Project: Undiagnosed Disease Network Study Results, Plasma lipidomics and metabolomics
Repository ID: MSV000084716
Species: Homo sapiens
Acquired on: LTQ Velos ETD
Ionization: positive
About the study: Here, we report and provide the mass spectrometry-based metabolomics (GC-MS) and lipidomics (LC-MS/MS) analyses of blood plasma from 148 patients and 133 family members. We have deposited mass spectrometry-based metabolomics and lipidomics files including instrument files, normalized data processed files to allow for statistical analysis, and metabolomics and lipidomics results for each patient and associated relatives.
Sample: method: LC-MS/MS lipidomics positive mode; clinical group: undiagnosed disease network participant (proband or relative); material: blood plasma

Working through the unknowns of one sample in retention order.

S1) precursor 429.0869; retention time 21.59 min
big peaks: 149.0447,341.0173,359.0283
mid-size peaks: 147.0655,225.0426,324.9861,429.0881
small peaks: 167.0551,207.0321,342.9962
Reads as siloxane background ion.

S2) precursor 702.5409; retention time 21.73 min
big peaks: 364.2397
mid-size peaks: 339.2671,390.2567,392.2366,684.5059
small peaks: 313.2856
Best ion formula, uncertain: C39H77NO7P+. Likely class: Glycerophospholipids. This scan alone may not settle the call.
Peaks:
  684.5059: C39H73O7P+•
  339.2671: C24H35O+

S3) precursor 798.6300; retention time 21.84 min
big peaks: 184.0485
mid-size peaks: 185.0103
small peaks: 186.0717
A weak lead: PC 38:1, C46H90NO8P, [M+H-H2O]+. This scan alone may not settle the call.

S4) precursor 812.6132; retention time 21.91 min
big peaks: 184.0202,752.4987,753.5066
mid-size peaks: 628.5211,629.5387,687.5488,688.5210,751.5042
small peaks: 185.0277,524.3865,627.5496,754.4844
Best ion formula, uncertain: C46H87NO8P+. This scan alone may not settle the call. Much of the strong signal is not assigned to this ion.

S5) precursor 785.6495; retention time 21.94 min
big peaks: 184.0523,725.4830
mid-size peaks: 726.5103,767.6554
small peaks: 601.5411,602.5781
Probably SM 40:2;O2, C45H89N2O6P, as [M+H]+. This scan alone may not settle the call.

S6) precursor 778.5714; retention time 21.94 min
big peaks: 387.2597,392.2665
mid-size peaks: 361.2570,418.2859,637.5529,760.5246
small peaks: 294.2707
Likely formula C45H80NO7P ([M+H]+, ion C45H81NO7P+). Likely class: Glycerophospholipids. This scan alone may not settle the call.

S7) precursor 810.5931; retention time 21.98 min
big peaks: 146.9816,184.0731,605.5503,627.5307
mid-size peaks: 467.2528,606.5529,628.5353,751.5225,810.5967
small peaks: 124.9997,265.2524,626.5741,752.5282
Best ion formula, uncertain: C44H86NNaO8P+. This scan alone may not settle the call.
Peaks:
  810.5967: C44H86NNaO8P+ (precursor)
  751.5225: C41H77NaO8P+ loss of C3H9N
  605.5503: C39H73O4+
  467.2528: C23H41NaO6P+
  146.9816: C2H5NaO4P+

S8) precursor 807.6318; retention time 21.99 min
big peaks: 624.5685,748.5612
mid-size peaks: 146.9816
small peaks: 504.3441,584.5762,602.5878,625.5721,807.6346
A weak lead: SM 40:2;O2, C45H89N2O6P, [M+Na]+.
Peaks:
  807.6346: C45H89N2NaO6P+ (precursor)
  748.5612: C42H80NNaO6P+ loss of C3H9N
  146.9816: C2H5NaO4P+

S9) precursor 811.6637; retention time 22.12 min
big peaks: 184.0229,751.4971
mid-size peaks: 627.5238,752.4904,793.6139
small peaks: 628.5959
Best ion formula, uncertain: C47H92N2O6P+. This scan alone may not settle the call.

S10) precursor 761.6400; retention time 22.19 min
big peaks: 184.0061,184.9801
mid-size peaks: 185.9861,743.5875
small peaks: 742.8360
Best ion formula, uncertain: C43H88N2O6P+. The selected precursor is its M+2 isotope peak.

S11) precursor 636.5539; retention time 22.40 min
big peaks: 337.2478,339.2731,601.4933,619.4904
Best ion formula, uncertain: C39H74NO5+. This scan alone may not settle the call. Much of the strong signal is not assigned to this ion.

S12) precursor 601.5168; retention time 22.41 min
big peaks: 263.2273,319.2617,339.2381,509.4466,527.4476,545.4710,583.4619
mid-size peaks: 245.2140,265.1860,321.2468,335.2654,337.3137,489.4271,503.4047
Best ion formula, uncertain: C39H69O4+.

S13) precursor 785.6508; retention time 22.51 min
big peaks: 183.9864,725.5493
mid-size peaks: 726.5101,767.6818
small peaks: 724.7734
Best ion formula, uncertain: C45H90N2O6P+. This scan alone may not settle the call.

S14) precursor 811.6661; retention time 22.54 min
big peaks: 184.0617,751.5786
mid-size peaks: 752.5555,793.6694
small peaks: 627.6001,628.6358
Ion formula C47H92N2O6P+; adduct and structure open. This scan alone may not settle the call.

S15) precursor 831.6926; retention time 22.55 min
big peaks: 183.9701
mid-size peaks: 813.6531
Best ion formula, uncertain: C47H96N2O7P+. This scan alone may not settle the call.

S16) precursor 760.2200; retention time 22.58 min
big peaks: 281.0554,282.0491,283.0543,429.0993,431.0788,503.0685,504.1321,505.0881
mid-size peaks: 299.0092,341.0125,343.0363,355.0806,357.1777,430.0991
Reads as siloxane background ion. This scan alone may not settle the call.

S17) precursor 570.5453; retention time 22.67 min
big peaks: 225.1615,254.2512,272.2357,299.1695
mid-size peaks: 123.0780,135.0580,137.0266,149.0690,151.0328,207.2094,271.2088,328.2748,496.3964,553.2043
Best ion formula, uncertain: C35H72NO4+. This scan alone may not settle the call.

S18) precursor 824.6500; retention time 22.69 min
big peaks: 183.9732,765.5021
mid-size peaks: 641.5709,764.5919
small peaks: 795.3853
Best ion formula, uncertain: C48H91NO7P+. Much of the strong signal is not assigned to this ion.

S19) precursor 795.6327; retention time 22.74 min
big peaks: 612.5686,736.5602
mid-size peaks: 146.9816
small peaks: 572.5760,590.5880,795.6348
Likely formula C44H89N2O6P ([M+Na]+, ion C44H89N2NaO6P+). Likely class: Sphingolipids.
Peaks:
  795.6348: C44H89N2NaO6P+ (precursor)
  736.5602: C41H80NNaO6P+ loss of C3H9N
  146.9816: C2H5NaO4P+

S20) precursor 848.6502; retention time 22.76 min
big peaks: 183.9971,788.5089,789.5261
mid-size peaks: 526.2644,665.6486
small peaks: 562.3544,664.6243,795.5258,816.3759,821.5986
Best ion formula, uncertain: C50H91NO7P+. This scan alone may not settle the call. Much of the strong signal is not assigned to this ion.

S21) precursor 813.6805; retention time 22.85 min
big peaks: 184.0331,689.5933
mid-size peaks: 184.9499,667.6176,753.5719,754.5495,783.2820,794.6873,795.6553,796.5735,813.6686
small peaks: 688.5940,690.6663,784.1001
Ion formula C47H94N2O6P+; adduct and structure open. This scan alone may not settle the call. Much of the strong signal is not assigned to this ion.

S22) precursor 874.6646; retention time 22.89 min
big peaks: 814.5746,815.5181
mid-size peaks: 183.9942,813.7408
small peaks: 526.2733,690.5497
Best ion formula, uncertain: C52H93NO7P+. This scan alone may not settle the call. Much of the strong signal is not assigned to this ion.

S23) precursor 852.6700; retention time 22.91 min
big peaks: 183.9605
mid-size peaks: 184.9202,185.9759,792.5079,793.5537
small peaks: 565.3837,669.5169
Best ion formula, uncertain: C50H93NO7P+. The selected precursor is its M+2 isotope peak.

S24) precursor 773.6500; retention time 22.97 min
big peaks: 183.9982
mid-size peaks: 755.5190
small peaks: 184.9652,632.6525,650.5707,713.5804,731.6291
Best ion formula, uncertain: C44H90N2O6P+. Much of the strong signal is not assigned to this ion.

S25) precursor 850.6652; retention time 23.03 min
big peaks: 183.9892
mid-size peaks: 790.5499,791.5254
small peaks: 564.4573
Best ion formula, uncertain: C50H93NO7P+. This scan alone may not settle the call.

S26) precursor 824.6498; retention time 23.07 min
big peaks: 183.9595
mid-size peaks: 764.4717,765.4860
Best ion formula, uncertain: C48H91NO7P+. This scan alone may not settle the call. Much of the strong signal is not assigned to this ion.

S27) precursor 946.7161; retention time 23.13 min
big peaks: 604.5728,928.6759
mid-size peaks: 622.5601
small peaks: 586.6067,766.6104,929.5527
Best ion formula, uncertain: C52H100NO13+. This scan alone may not settle the call.

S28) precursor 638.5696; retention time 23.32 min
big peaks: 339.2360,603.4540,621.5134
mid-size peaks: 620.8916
Best ion formula, uncertain: C39H76NO5+. This scan alone may not settle the call. Much of the strong signal is not assigned to this ion.

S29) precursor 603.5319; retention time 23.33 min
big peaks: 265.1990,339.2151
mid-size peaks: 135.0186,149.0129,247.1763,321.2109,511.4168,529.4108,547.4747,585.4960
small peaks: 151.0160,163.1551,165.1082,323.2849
Ion formula C39H71O4+; adduct and structure open. This scan alone may not settle the call. Much of the strong signal is not assigned to this ion.
